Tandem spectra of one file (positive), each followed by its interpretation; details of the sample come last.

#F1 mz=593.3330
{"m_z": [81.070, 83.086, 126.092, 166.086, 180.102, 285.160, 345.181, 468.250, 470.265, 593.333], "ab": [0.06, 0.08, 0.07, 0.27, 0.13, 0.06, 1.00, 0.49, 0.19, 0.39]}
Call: [M+H]+ of C33H44N4O6; best candidate, uncertain: Urobilinogen, CCC1=C(C)C(Cc2[nH]c(Cc3[nH]c(CC4NC(=O)C(C)=C4CC)c(C)c3CCC(=O)O)c(CCC(=O)O)c2C)NC1=O. Class: Tetrapyrroles and derivatives. Retention time: 3.3 min.
Annotated peaks: 593.333 = C33H45N4O6+ precursor; 470.265 = C26H36N3O5+; 468.250 = C26H34N3O5+; 345.181 = C19H25N2O4+; 285.160 = C17H21N2O2+; 180.102 = C10H14NO2+; 166.086 = C9H12NO2+; 126.092 = C7H12NO+; 83.086 = C6H11+; 81.070 = C6H9+
Chance of each structure for C33H44N4O6 [M+H]+: 54% Urobilinogen, CCC1=C(C)C(Cc2[nH]c(Cc3[nH]c(CC4NC(=O)C(C)=C4CC)c(C)c3CCC(=O)O)c(CCC(=O)O)c2C)NC1=O; 46% none of these

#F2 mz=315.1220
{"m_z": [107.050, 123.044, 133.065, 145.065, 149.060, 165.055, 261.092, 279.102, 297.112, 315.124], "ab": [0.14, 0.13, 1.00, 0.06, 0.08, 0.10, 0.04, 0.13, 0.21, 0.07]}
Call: [M+H]+ of C18H18O5; a weak lead is 6-Hydroxyenterolactone, O=C1OCC(Cc2cccc(O)c2)C1Cc1cc(O)ccc1O or something close to it. Class: Furanoid lignans. Retention time: 3.2 min.
Annotated peaks: 315.124 = C18H19O5+ precursor; 297.112 = C18H17O4+ (H2O lost); 279.102 = C18H15O3+ (2 H2O lost); 261.092 = C18H13O2+ (3 H2O lost); 165.055 = C9H9O3+; 149.060 = C9H9O2+; 145.065 = C10H9O+; 133.065 = C9H9O+; 123.044 = C7H7O2+; 107.050 = C7H7O+
Chance of each structure for C18H18O5 [M+H]+: 26% 5-Hydroxyenterolactone, O=C1OCC(Cc2cccc(O)c2)C1Cc1cc(O)cc(O)c1; 10% 4'-Hydroxyenterolactone, O=C1OCC(Cc2ccc(O)c(O)c2)C1Cc1cccc(O)c1; 8% 4-Hydroxyenterolactone, O=C1OCC(Cc2cccc(O)c2)C1Cc1ccc(O)c(O)c1; 4% 6'-Hydroxyenterolactone, O=C1OCC(Cc2cc(O)ccc2O)C1Cc1cccc(O)c1; 4% 6-Hydroxyenterolactone, O=C1OCC(Cc2cccc(O)c2)C1Cc1cc(O)ccc1O; 48% none of these

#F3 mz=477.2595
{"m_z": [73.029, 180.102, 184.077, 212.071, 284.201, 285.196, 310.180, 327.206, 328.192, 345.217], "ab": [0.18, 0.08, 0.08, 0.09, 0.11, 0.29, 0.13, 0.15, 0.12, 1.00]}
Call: Ion C25H37N2O7+, likely [M+H]+ of C25H36N2O7; structure open. Retention time: 3.7 min.
Annotated peaks: 345.217 = C20H29N2O3+; 328.192 = C20H26NO3+; 327.206 = C20H27N2O2+; 310.180 = C20H24NO2+; 285.196 = C18H25N2O+; 284.201 = C19H26NO+; 212.071 = C13H10NO2+; 184.077 = C12H10NO+; 180.102 = C10H14NO2+; 73.029 = C3H5O2+

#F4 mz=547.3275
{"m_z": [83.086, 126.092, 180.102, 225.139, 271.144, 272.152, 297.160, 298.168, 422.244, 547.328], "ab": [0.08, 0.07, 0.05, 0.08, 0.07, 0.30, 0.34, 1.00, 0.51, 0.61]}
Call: Fragments with one fitting formula: 126.092 C7H12NO+, 83.086 C6H11+. Candidate ion formulas, none certain: C32H43N4O4+, score 0.08. Retention time: 3.6 min.

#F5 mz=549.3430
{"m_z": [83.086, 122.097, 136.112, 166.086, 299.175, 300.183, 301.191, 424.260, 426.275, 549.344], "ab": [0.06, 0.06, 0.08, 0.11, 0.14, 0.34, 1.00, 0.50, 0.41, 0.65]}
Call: Ion C32H45N4O4+, likely [M+H]+ of C32H44N4O4; structure open. Class: Tetrapyrroles and derivatives. Retention time: 3.7 min.
Annotated peaks: 549.344 = C32H45N4O4+ precursor; 426.275 = C25H36N3O3+; 424.260 = C25H34N3O3+; 301.191 = C18H25N2O2+; 300.183 = C18H24N2O2+•; 299.175 = C18H23N2O2+; 166.086 = C9H12NO2+; 136.112 = C9H14N+; 122.097 = C8H12N+; 83.086 = C6H11+

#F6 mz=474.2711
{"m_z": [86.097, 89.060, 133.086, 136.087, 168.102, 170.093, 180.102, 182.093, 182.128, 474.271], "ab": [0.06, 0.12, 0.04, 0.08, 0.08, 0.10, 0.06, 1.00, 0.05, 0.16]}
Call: Fragments with one fitting formula: 170.093 C7H12N3O2+, 136.087 C7H10N3+, 89.060 C4H9O2+, 86.097 C5H12N+. Candidate ion formulas, none certain: C24H36N5O5+, score 0.13. Retention time: 3.2 min.

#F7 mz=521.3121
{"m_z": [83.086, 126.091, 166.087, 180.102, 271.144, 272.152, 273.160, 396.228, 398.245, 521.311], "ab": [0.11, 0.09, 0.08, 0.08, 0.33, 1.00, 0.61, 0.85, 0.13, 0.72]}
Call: Fragments with one fitting formula: 126.091 C7H12NO+, 83.086 C6H11+. Candidate ion formulas, none certain: C30H41N4O4+, score 0.11. Retention time: 3.4 min.

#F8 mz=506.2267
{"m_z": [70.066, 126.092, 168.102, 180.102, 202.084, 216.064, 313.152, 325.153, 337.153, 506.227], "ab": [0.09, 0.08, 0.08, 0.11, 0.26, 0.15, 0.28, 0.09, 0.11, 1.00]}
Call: Ion C26H33N3NaO6+, likely [M+Na]+ of C26H33N3O6; structure open. Retention time: 3.7 min.
Annotated peaks: 506.227 = C26H33N3NaO6+ precursor; 337.153 = C18H22N2NaO3+; 325.153 = C17H22N2NaO3+; 313.152 = C16H22N2NaO3+; 216.064 = C10H11NNaO3+; 202.084 = C10H13NNaO2+; 180.102 = C10H14NO2+; 168.102 = C9H14NO2+; 126.092 = C7H12NO+; 70.066 = C4H8N+

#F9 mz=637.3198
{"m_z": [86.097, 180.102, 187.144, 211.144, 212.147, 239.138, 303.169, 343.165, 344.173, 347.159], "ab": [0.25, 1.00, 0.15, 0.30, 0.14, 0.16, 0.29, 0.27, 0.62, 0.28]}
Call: Fragments with one fitting formula: 86.097 C5H12N+. Possible markers: 86.097 (leucine or isoleucine immonium). Retention time: 3.6 min.

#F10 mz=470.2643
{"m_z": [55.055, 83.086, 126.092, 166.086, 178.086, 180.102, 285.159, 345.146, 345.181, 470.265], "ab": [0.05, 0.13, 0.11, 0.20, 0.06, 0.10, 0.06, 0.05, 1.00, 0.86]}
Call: Ion formula probably C26H36N3O5+. Possibly formed in the source. Retention time: 3.2 min.
Annotated peaks: 470.265 = C26H36N3O5+ precursor; 345.181 = C19H25N2O4+; 345.146 = C18H21N2O5+; 285.159 = C17H21N2O2+; 180.102 = C10H14NO2+; 178.086 = C10H12NO2+; 166.086 = C9H12NO2+; 126.092 = C7H12NO+; 83.086 = C6H11+; 55.055 = C4H7+

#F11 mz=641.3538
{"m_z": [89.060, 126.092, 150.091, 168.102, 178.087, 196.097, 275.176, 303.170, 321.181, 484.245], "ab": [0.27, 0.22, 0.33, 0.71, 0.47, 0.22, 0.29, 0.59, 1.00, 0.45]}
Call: Ion formula probably C34H49N4O8+. Another ion of the same compound would help confirm this. Retention time: 3.3 min.
Annotated peaks: 484.245 = C26H34N3O6+; 321.181 = C17H25N2O4+; 303.170 = C17H23N2O3+; 275.176 = C16H23N2O2+; 196.097 = C10H14NO3+; 178.087 = C10H12NO2+; 168.102 = C9H14NO2+; 150.091 = C9H12NO+; 126.092 = C7H12NO+

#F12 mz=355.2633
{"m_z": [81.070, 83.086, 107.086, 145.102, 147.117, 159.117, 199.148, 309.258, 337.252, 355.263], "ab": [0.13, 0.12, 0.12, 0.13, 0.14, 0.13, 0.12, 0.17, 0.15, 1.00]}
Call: Likely 12-Ketolithocholic acid, CC(CCC(=O)O)C1CCC2C3CCC4CC(O)CCC4(C)C3CC(=O)C12C or a close isomer (C24H38O4, [M+H-2H2O]+). Retention time: 3.7 min.
Annotated peaks: 355.263 = C24H35O2+ precursor; 337.252 = C24H33O+ (H2O lost); 309.258 = C23H33+ (CH2O2 lost); 199.148 = C15H19+; 159.117 = C12H15+; 147.117 = C11H15+; 145.102 = C11H13+; 107.086 = C8H11+; 83.086 = C6H11+; 81.070 = C6H9+
Chance of each structure for C24H38O4 [M+H-2H2O]+: 40% 12-Ketolithocholic acid, CC(CCC(=O)O)C1CCC2C3CCC4CC(O)CCC4(C)C3CC(=O)C12C; 5% CC(CC(O)C(=O)O)C1CCC2C3CCC4CCCCC4(C)C3CC(=O)C12C; 4% 7beta-Hydroxy-12-oxo-5beta-cholan-24-oic Acid, CC(CCC(=O)O)C1CCC2C3C(O)CC4CCCCC4(C)C3CC(=O)C12C; 4% 3beta-Hydroxy-11-oxo-5beta-cholan-24-oic Acid, CC(CCC(=O)O)C1CCC2C3CCC4CC(O)CCC4(C)C3C(=O)CC12C; 47% none of these

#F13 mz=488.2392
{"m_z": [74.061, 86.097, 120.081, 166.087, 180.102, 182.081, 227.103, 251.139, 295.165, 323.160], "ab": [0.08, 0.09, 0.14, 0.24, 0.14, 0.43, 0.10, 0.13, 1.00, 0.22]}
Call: Fragments with one fitting formula: 120.081 C8H10N+, 86.097 C5H12N+, 74.061 C3H8NO+. Candidate ion formulas, none certain: C25H34N3O7+, score 0.38. Retention time: 3.7 min.

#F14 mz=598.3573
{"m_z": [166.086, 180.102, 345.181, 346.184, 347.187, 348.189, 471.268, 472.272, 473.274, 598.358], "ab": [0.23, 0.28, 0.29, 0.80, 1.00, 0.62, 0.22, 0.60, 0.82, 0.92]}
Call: Ion formula probably C31H52NO10+. The call may need more than this one scan. Retention time: 3.5 min.

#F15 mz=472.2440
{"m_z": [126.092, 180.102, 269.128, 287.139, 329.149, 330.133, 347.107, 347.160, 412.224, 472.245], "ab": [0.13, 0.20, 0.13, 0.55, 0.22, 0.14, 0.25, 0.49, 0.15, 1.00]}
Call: Ion C25H34N3O6+, likely [M+H]+ of C25H33N3O6; structure open. Class: Tetrapyrroles and derivatives. Retention time: 3.6 min.
Annotated peaks: 472.245 = C25H34N3O6+ precursor; 412.224 = C23H30N3O4+ (C2H4O2 lost); 347.160 = C18H23N2O5+; 330.133 = C18H20NO5+; 329.149 = C18H21N2O4+; 287.139 = C16H19N2O3+; 269.128 = C16H17N2O2+; 180.102 = C10H14NO2+; 126.092 = C7H12NO+

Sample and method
Organism or sample type: Homo sapiens
Mass spectrometer: Q Exactive
Material: feces
Clinical group: rheumatoid arthritis
Treatment: anti-inflammatory diet
Method: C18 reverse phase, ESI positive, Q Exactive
Extract: methanol-water (1:1)
Time: visit T1
Project: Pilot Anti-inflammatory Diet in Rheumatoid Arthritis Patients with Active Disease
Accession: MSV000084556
